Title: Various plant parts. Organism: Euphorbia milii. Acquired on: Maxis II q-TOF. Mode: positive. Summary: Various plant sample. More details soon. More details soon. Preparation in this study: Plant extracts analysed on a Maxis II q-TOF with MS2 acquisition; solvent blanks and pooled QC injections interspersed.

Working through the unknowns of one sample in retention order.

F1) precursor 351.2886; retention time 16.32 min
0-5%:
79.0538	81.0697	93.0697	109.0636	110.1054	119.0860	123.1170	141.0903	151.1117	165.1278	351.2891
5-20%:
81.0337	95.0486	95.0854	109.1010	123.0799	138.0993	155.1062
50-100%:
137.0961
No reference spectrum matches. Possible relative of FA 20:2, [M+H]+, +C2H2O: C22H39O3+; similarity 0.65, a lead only. Formula candidates: C22H39O3+ (92% of fragment height). Assuming C22H39O3+: peaks explained: 155.1062 C9H15O2+, 151.1117 C10H15O+, 137.0961 C9H13O+, 123.0799 C8H11O+, 109.1010 C8H13+, 95.0854 C7H11+, 95.0486 C6H7O+, 81.0337 C5H5O+.

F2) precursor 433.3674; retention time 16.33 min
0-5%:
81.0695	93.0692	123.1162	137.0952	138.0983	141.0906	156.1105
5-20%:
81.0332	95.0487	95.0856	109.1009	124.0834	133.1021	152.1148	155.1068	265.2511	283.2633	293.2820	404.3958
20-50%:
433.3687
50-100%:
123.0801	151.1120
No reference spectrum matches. Formula candidates: C28H49O3+ (82% of fragment height). Assuming C28H49O3+: main product ions: 293.2820 C20H37O+, 283.2633 C18H35O2+, 265.2511 C18H33O+, 155.1068 C9H15O2+, 151.1120 C10H15O+, 123.0801 C8H11O+, 109.1009 C8H13+, 95.0856 C7H11+, 95.0487 C6H7O+, 81.0332 C5H5O+.

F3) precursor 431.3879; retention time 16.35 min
0-5%:
165.1270 [C11H17O+]
5-20%:
81.0703 [C6H9+]	83.0856 [C6H11+]	97.1007 [C7H13+]	111.1161 [C8H15+]	123.1163 [C9H15+]	137.1314 [C10H17+]	151.1100 [C10H15O+]	151.1479 [C11H19+]	156.1097	169.1220 [C10H17O2+]	277.2891 [C20H37+ loss of C9H14O2]	385.3820 [C28H49+ loss of CH2O2]	404.3970
20-50%:
95.0852 [C7H11+]	109.1006 [C8H13+]	123.0798 [C8H11O+]	141.0903 [C8H13O2+]
50-100%:
137.0959 [C9H13O+]	155.1069 [C9H15O2+]	403.3938 [C28H51O+ loss of CO]	431.3881 [precursor]
Best ion formula, uncertain: C29H51O2+. (p = 0.65)

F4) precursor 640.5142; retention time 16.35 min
5-20%:
93.0691 [C7H9+]	95.0853 [C7H11+]	119.0854 [C9H11+]	121.1012	133.1010	147.1167 [C11H15+]	159.1166 [C12H15+]	161.1319	239.2362 [C16H31O+]	241.1952 [C18H25+]	257.1891 [C18H25O+]	314.2766	349.2370 [C21H33O4+]	508.4099	571.4698
20-50%:
259.2060 [C18H27O+]	275.2003 [C18H27O2+]	333.2424 [C21H33O3+]	547.4377 [C34H59O5+ loss of C3H11NO2]	589.4816
50-100%:
313.2733 [C19H37O3+]	507.4047 [C31H55O5+ loss of C6H15NO2]
Best ion formula, uncertain: C37H70NO7+. This ion alone may not settle the call. (p = 0.88)

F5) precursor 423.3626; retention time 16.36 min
0-5%:
109.1003 [C8H13+]	121.1005	155.0694	177.1633 [C13H21+]	245.1897 [C17H25O+ loss of C13H22]	259.2065 [C18H27O+ loss of C12H20]	259.2411 [C19H31+ loss of C11H16O]	405.3450
5-20%:
95.0857 [C7H11+]	135.0806 [C9H11O+]	164.0788	191.1801 [C14H23+]	203.1791 [C15H23+]	205.1595 [C14H21O+]	205.1951 [C15H25+]	217.1948 [C16H25+]	219.1744 [C15H23O+]	231.1745 [C16H23O+ loss of C14H24]	231.2096 [C17H27+ loss of C13H20O]	245.2262 [C18H29+ loss of C12H18O]
20-50%:
163.0751
50-100%:
423.3629 [precursor]
The ion is C30H47O+. Likely class: Prenol lipids. (p = 1.00)

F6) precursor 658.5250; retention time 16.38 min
0-5%:
155.1063 [C9H15O2+]
5-20%:
81.0350 [C5H5O+]	83.0856 [C6H11+]	95.0842 [C7H11+]	97.1022 [C7H13+]	109.1014 [C8H13+]	125.0950 [C8H13O+]	133.1001	139.1126 [C9H15O+]	151.1107 [C10H15O+]	193.1232 [C12H17O2+]	229.1437 [C12H21O4+]	239.2366 [C16H31O+]	293.2112 [C18H29O3+]	314.2764	385.2586 [C21H37O6+]	467.3693 [C28H51O5+ loss of C9H21NO3]	468.3751	505.3910
20-50%:
267.1584 [C15H23O4+]	623.4890 [C37H67O7+ loss of H2O + NH3]
50-100%:
313.2726 [C19H37O3+]
Best ion formula, uncertain: C37H72NO8+.

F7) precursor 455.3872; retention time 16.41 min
5-20%:
95.0857 [C7H11+]	107.0854 [C8H11+]	121.1005	123.1180 [C9H15+]	135.0807 [C9H11O+]	149.1324	161.1309	165.0912 [C10H13O2+]	175.1461 [C13H19+]	181.1237 [C11H17O2+]	205.1966 [C15H25+]	209.1560	217.1932 [C16H25+]	219.2114 [C16H27+]	237.1842 [C15H25O2+]	245.2260 [C18H29+]	395.3737	403.3849	421.4037
20-50%:
109.1013 [C8H13+]	439.4102
50-100%:
455.3885 [precursor]
The ion is C31H51O2+. A better scan would help confirm this. (p = 0.98)

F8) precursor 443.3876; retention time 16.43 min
5-20%:
93.0683 [C7H9+]	95.0849 [C7H11+]	107.0492 [C7H7O+]	109.1013 [C8H13+]	123.1164 [C9H15+]	149.1327	167.1053 [C10H15O2+]	169.1233 [C10H17O2+]	177.1277 [C12H17O+]	184.1090	202.1169	393.3709 [C26H49O2+ loss of C4H2]	397.3809 [C29H49+ loss of CH2O2]	416.3951	426.3697
20-50%:
121.1017	149.0955 [C10H13O+]	151.1114 [C10H15O+]	201.1122	415.3937 [C29H51O+ loss of CO]	425.3682
50-100%:
443.3878 [precursor]
Best ion formula, uncertain: C30H51O2+. (p = 0.79)

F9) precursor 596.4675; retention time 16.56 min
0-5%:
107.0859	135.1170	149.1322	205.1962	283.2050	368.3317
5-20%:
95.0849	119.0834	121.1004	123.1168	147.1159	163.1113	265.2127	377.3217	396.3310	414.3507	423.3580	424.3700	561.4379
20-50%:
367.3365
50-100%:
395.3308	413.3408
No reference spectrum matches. Formula candidates: C38H62NO4+ (92% of fragment height). Assuming C38H62NO4+: fragment formulas: 423.3580 C30H47O+, 413.3408 C28H45O2+, 395.3308 C28H43O+, 377.3217 C28H41+, 367.3365 C27H43+, 265.2127 C17H29O2+, 163.1113 C11H15O+, 147.1159 C11H15+, 123.1168 C9H15+, 119.0834 C9H11+, 95.0849 C7H11+.

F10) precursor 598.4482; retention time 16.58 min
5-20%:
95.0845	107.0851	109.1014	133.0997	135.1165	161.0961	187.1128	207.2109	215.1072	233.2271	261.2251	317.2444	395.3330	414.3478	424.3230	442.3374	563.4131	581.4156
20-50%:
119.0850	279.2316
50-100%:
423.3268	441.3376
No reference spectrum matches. No formula scored well. Losses from the precursor: H2O + NH3 to 563.4131. By mass alone: 109.1014 C8H13+.

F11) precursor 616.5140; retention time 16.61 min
0-5%:
81.0725	113.0957	121.1023	123.1158	137.1313	155.1075	161.1319	453.3607
5-20%:
95.0856 [C7H11+]	109.1009 [C8H13+]	217.1947 [C16H25+]	239.2392 [C16H31O+]	310.2440	314.2749	325.2357 [C19H33O4+]	468.3799	548.4750
20-50%:
235.2054 [C16H27O+]	467.3747	547.4729
50-100%:
309.2422 [C19H33O3+]	313.2736 [C19H37O3+]
Best ion formula, uncertain: C35H70NO7+.

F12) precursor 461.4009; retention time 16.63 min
5-20%:
81.0692 [C6H9+]	95.0844 [C7H11+]	109.1005 [C8H13+]	121.1019	123.1160 [C9H15+]	149.0952 [C10H13O+]	149.1303	163.1485 [C12H19+]	169.1213 [C10H17O2+]	191.1785 [C14H23+]	220.2174	247.2048 [C17H27O+]	319.2628 [C21H35O2+ loss of C9H18O]	415.3950 [C29H51O+ loss of CH2O2]	433.4105
20-50%:
151.1109 [C10H15O+]	205.1958 [C15H25+]	219.2097 [C16H27+]	275.2372 [C19H31O+ loss of C11H22O2]
50-100%:
443.3908 [C30H51O2+ loss of H2O]	444.3931	461.3994 [precursor]
Best ion formula, uncertain: C30H53O3+. (p = 0.81)

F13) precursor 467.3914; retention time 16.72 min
5-20%:
81.0334 [C5H5O+]	81.0706 [C6H9+]	95.0485 [C6H7O+]	123.1159 [C9H15+]	124.0831	142.0949	152.1152	170.1257	179.1407 [C12H19O+]	207.1739 [C14H23O+]	209.1179	433.3721	449.3569	450.3636	467.3893 [precursor]
20-50%:
95.0861 [C7H11+]	154.1305	169.1223 [C10H17O2+]
50-100%:
123.0808 [C8H11O+]	141.0905 [C8H13O2+]	151.1111 [C10H15O+]	153.1274 [C10H17O+]
Best ion formula, uncertain: C32H51O2+. A better scan would help confirm this. (p = 0.59)

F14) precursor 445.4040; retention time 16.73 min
0-5%:
123.0802 [C8H11O+]	133.1012	151.1473 [C11H19+]	152.1144	427.3945
5-20%:
81.0699 [C6H9+]	83.0859 [C6H11+]	95.0846 [C7H11+]	97.1013 [C7H13+]	109.1010 [C8H13+]	111.1156 [C8H15+]	137.1328 [C10H17+]	141.0901 [C8H13O2+]	170.1252	277.2880 [C20H37+ loss of C10H16O2]	399.3983 [C29H51+ loss of CH2O2]	418.4136
20-50%:
123.1167 [C9H15+]	417.4087 [C29H53O+ loss of CO]	445.4037 [precursor]
50-100%:
151.1116 [C10H15O+]	169.1221 [C10H17O2+]
Best ion formula, uncertain: C30H53O2+. (p = 0.65)

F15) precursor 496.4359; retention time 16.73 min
0-5%:
125.1330 [C9H17+]	133.1013	170.1257	415.3928 [C29H51O+ loss of CH7NO3]
5-20%:
81.0695 [C6H9+]	95.0853 [C7H11+]	97.1006 [C7H13+]	109.1011 [C8H13+]	111.1165 [C8H15+]	123.0797 [C8H11O+]	123.1163 [C9H15+]	137.1321 [C10H17+]	141.0912 [C8H13O2+]	151.1458	152.1154	417.4088 [C29H53O+ loss of CH5NO3]	446.4090	461.3983 [C30H53O3+ loss of H2O + NH3]
20-50%:
277.2888 [C20H37+]	445.4050
50-100%:
151.1122 [C10H15O+]	169.1220 [C10H17O2+]
Ion C30H58NO4+, likely [M+NH4]+ of C30H54O4; structure open. (p = 0.88)
